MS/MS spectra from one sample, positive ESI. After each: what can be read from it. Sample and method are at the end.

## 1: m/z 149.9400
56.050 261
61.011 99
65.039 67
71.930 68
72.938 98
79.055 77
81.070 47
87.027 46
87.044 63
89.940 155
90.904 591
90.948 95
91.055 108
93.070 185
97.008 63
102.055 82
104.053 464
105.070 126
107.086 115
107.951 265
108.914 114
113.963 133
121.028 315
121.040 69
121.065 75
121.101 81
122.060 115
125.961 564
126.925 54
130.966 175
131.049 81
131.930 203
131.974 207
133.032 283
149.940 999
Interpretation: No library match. No confident formula. Neutral losses: H2O to 131.930, HCl to 113.963. Retention time: 0.8 min.

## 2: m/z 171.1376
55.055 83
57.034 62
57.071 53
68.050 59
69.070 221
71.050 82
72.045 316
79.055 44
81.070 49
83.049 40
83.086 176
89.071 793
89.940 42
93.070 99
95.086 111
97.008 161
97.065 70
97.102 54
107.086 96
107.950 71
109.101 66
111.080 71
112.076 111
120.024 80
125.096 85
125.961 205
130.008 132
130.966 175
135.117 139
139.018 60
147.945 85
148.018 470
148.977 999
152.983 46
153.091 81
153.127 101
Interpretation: Main product ions: 83.086 C6H11+, 69.070 C5H9+. Ion C10H19O2+, likely [M+H]+ of C10H18O2; structure open. Some main peaks are unassigned, so the spectrum may be mixed. Retention time: 0.8 min.

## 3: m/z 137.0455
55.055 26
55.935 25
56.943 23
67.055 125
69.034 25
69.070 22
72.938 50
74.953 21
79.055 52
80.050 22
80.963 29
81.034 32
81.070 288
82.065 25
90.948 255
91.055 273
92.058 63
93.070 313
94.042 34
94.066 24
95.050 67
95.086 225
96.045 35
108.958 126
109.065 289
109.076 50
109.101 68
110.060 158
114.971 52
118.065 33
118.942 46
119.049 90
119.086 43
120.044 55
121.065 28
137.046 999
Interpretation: Ion formula C5H5N4O+; adduct and structure open. Retention time: 0.8 min.

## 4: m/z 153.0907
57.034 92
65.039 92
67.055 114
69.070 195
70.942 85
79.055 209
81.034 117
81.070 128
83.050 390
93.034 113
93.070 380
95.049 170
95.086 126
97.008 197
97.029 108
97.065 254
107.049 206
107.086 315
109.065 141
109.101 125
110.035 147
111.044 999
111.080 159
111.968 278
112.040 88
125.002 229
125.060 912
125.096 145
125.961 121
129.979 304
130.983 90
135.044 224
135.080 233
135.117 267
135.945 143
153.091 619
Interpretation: Fragment formulas: 125.060 C7H9O2+, 111.044 C6H7O2+, 93.070 C7H9+, 83.050 C5H7O+. Ion formula probably C9H13O2+. Retention time: 0.8 min.

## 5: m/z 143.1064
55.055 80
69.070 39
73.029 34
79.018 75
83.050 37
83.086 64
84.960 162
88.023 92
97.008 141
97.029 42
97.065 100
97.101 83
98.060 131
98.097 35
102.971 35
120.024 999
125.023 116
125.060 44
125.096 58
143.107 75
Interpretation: Fragments: 125.096 C8H13O+, 97.101 C7H13+, 97.065 C6H9O+, 83.086 C6H11+, 55.055 C4H7+. Ion C8H15O2+, likely [M+H]+ of C8H14O2; structure open. Some main peaks are unassigned, so the spectrum may be mixed. Retention time: 0.9 min.

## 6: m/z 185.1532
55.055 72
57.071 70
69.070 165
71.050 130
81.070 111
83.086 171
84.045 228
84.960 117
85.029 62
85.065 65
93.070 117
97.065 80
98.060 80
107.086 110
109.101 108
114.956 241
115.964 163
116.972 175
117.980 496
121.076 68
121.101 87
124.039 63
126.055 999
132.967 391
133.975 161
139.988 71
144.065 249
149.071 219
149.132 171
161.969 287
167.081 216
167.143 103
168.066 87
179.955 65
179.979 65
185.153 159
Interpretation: Assigned ions: 149.132 C11H17+, 83.086 C6H11+. Ion C11H21O2+, likely [M+H]+ of C11H20O2; structure open. Some main peaks are unassigned, so the spectrum may be mixed. Retention time: 0.9 min.

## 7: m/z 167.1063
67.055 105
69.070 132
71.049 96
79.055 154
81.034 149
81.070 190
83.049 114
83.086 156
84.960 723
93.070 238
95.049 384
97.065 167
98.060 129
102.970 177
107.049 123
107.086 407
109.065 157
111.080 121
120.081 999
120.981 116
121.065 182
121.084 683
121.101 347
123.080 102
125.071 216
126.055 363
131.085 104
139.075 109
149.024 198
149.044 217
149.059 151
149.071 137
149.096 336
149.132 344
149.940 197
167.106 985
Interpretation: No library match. No confident formula. Neutral losses: H2O to 149.096, CH2O2 to 121.101, C2H6O to 121.065, C2H4O2 to 107.086. Small ions: 149.096 C10H13O+, 121.101 C9H13+, 120.081 C8H10N+, 107.086 C8H11+, 95.049 C6H7O+. Possible markers: 120.081 (phenylalanine immonium). Retention time: 0.9 min.

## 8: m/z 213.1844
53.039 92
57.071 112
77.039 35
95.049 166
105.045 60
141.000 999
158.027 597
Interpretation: Assigned ions: 95.049 C6H7O+, 57.071 C4H9+, 53.039 C4H5+. Ion C13H25O2+, likely [M+H]+ of C13H24O2; structure open. Some main peaks are unassigned, so the spectrum may be mixed. Retention time: 0.9 min.

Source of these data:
Species: Mus musculus
Study design: Study of the effect of hyperoside (hyperin) on lipid metabolism in high-fat diet fed mice, using a multi-omics strategy including metabolomics, transcriptomics and gut flora analysis.
Treatment: high-fat diet
Project: The effect of Hyperoside in High-fat Fed mus on Metabolism
